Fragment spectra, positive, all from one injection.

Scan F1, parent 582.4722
582.4728/100 "precursor"
564.4646/2 "C34H62NO5+"
538.4465/1
534.4516/5 "C33H60NO4+"
372.2376/27 "C19H34NO6+"
368.2434/1
354.2265/3 "C19H32NO5+"
324.2168/3 "C18H30NO4+"
298.3099/2
295.1903/55 "C17H27O4+"
270.2789/2
104.0706/5 "C4H10NO2+"
Result: Tentative composition C34H64NO6+. A better scan would help confirm this. (p = 0.72). Retention 1406 s.

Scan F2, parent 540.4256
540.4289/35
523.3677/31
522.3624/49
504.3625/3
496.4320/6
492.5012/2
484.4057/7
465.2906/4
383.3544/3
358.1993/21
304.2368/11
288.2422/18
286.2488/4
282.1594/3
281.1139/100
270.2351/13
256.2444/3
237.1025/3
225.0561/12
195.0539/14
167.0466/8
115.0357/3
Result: Tentative composition C31H58NO6+. A better scan would help confirm this. Some main peaks are unassigned, so the spectrum may be mixed. Retention 1343 s.

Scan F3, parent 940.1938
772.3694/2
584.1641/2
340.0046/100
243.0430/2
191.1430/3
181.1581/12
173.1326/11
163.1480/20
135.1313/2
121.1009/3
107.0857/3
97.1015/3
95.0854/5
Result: Small ions: 173.1326 C13H17+, 163.1480 C12H19+, 95.0854 C7H11+. Retention 1318 s.

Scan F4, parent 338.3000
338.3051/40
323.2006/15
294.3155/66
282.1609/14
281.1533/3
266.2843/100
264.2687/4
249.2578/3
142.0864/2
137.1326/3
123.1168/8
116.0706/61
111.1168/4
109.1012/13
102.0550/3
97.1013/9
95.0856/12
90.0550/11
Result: Small ions: 123.1168 C9H15+, 116.0706 C5H10NO2+, 109.1012 C8H13+, 97.1013 C7H13+, 95.0856 C7H11+, 90.0550 C3H8NO2+. Retention 1361 s.

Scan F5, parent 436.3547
436.3545/100 "precursor"
380.1855/4
379.1826/1
281.3030/1
184.0732/19 "C5H15NO4P+"
182.1043/1
181.1008/1
177.0907/1
124.9998/19 "C2H6O4P+"
Result: Likely formula C23H50NO4P ([M+H]+, ion C23H51NO4P+). (p = 0.81). Retention 1313 s.
Ranked candidates: 0.48 2-[hydroxy(octadecoxy)phosphoryl]oxyethyl-trimethylazanium, CCCCCCCCCCCCCCCCCCOP(=O)([O-])OCC[N+](C)(C)C as [M+H]+; 0.05 CCCCCCCCCCCCCCCCC(C)OP(=O)(O)OCC[N+](C)(C)C as [M+H]+; 0.47 something else

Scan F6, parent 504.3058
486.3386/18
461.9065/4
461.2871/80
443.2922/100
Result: The ion is C23H48NNaO7P+. A better scan would help confirm this. Retention 1316 s.

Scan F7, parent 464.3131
464.3148/30 "precursor"
446.3012/16 "C23H45NO5P+"
421.2704/12 "C21H42O6P+"
390.2760/10 "C20H41NO4P+"
341.3030/10 "C21H41O3+"
310.3101/78 "C20H40NO+"
292.2996/61 "C20H38N+"
267.2676/9 "C18H35O+"
198.0524/4
184.0734/6 "C5H15NO4P+"
180.0428/3
177.0907/27 "C11H13O2+"
155.0101/100 "C3H8O5P+"
133.0645/3
126.0212/3
125.0000/4
123.1170/4 "C9H15+"
111.1167/3
109.1011/7 "C8H13+"
98.9848/4
97.1014/3
95.0855/8 "C7H11+"
Result: Likely formula C23H46NO6P ([M+H]+, ion C23H47NO6P+). (p = 0.72). Retention 1316 s.

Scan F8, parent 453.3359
417.3231/2
416.3206/12
415.3171/20
383.2134/9
382.2189/5
367.2623/100 "C25H35O2+"
353.2022/17
352.2085/8
351.2045/2
345.2396/3
316.2321/3
315.2287/8
311.2001/18 "C21H27O2+"
283.1241/4
271.2056/3
257.1531/4
255.1377/3
195.1378/5 "C12H19O2+"
167.1429/4
151.1478/3
149.1322/3
109.1010/5 "C8H13+"
Result: Tentative composition C30H45O3+. (p = 0.78). Retention 1385 s.

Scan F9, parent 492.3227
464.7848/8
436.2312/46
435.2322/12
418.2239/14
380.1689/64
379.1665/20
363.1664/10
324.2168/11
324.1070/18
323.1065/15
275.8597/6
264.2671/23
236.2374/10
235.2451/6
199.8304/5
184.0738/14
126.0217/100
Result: The ion is C28H47NO4P+. This ion alone may not settle the call. Retention 1291 s.

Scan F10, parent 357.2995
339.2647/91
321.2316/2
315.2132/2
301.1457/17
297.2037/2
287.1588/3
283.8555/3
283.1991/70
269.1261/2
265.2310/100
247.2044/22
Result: The ion is C21H41O4+. A better scan would help confirm this. Some main peaks are unassigned, so the spectrum may be mixed. Retention 1341 s.

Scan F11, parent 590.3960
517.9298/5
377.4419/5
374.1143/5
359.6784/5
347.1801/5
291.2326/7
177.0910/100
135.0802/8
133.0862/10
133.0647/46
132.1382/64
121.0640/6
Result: Small ions: 133.0862 C6H13O3+, 132.1382 C7H18NO+. Retention 1358 s.

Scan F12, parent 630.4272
557.3388/8 "C33H50O5P+"
539.3279/7
501.2758/5 "C29H42O5P+"
483.2656/6
459.3018/8 "C28H44O3P+"
441.2915/4
403.2393/46 "C24H36O3P+"
347.1769/100 "C20H28O3P+"
291.1144/8 "C16H20O3P+"
173.1172/12
172.1332/66 "C9H18NO2+"
155.1065/34 "C9H15O2+"
137.0961/2
119.0856/2
109.1012/11 "C8H13+"
95.0856/2
Result: Tentative composition C37H61NO5P+. (p = 0.66). Retention 1392 s.

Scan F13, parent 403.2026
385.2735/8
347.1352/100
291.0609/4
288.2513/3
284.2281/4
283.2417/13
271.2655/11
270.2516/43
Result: Tentative composition C23H32O4P+. A better scan would help confirm this. Some main peaks are unassigned, so the spectrum may be mixed. Retention 1365 s.

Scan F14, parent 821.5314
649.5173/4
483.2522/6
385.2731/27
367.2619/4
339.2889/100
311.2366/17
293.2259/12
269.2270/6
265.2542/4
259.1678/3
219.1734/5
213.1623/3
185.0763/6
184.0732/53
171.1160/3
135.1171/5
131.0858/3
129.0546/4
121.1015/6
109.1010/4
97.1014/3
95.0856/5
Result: Small ions: 121.1015 C9H13+, 95.0856 C7H11+. Retention 1416 s.

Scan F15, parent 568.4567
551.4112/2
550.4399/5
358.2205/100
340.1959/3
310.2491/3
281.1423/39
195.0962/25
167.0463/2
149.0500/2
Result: Tentative formulas, best first: C33H62NO6+ 0.43. Retention 1384 s.

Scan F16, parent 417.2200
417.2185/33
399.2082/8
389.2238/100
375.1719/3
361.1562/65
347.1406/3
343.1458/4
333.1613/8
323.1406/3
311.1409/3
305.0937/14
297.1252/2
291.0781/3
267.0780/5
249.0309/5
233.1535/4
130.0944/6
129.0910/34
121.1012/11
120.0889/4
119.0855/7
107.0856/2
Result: Small ions: 129.0910 C7H13O2+, 121.1012 C9H13+, 119.0855 C9H11+. Tentative formulas, best first: C23H33N2O3S+ 0.47. Retention 1327 s.

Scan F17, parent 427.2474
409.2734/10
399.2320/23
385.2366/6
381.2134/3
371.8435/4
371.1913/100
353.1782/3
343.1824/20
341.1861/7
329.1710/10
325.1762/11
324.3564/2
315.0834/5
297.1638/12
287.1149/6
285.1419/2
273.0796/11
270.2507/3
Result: The ion is C26H35O5+. A better scan would help confirm this. Some main peaks are unassigned, so the spectrum may be mixed. Retention 1335 s.

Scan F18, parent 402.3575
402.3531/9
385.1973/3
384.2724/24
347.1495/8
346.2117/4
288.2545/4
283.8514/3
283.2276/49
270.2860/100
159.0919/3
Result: Tentative composition C23H48NO4+. A better scan would help confirm this. Some main peaks are unassigned, so the spectrum may be mixed. Retention 1388 s.

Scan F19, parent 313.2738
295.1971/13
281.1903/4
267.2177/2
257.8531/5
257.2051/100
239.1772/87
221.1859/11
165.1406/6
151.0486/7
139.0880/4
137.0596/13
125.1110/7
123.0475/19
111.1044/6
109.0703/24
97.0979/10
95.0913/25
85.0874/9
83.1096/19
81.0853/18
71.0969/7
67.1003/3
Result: The ion is C19H37O3+. A better scan would help confirm this. Some main peaks are unassigned, so the spectrum may be mixed. Retention 1301 s.

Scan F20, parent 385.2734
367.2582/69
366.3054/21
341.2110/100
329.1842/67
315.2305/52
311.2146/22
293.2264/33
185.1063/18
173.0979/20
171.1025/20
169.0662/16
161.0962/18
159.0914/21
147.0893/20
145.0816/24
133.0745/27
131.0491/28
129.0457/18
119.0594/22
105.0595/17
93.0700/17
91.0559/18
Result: Tentative composition C25H37O3+. Some main peaks are unassigned, so the spectrum may be mixed. Retention 1415 s.

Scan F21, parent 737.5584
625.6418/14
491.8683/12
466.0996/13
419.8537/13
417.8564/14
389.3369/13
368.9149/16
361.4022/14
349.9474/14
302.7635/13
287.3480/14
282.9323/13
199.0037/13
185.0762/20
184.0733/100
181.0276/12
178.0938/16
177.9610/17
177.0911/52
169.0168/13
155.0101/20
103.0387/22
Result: Tentative composition C42H78N2O6P+. Retention 1304 s.

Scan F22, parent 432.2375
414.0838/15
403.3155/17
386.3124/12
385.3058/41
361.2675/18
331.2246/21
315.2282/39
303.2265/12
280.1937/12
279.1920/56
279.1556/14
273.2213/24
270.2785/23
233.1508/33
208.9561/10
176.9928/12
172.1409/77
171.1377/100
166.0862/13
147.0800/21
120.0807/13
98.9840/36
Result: Small ions: 120.0807 C8H10N+. Retention 1303 s.

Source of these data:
Species: Homo sapiens
Mass spectrometer: LTQ Orbitrap Velos
Preparation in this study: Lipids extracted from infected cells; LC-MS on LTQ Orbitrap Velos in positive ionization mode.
Sample metadata: treatment: mock infection; material: cells; time: 72 h post-infection; dose: MOI 5; strain: 2B4; method: lipidomics, positive ionization, LTQ Orbitrap Velos
Project: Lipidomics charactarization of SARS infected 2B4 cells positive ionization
Tags: proteomics
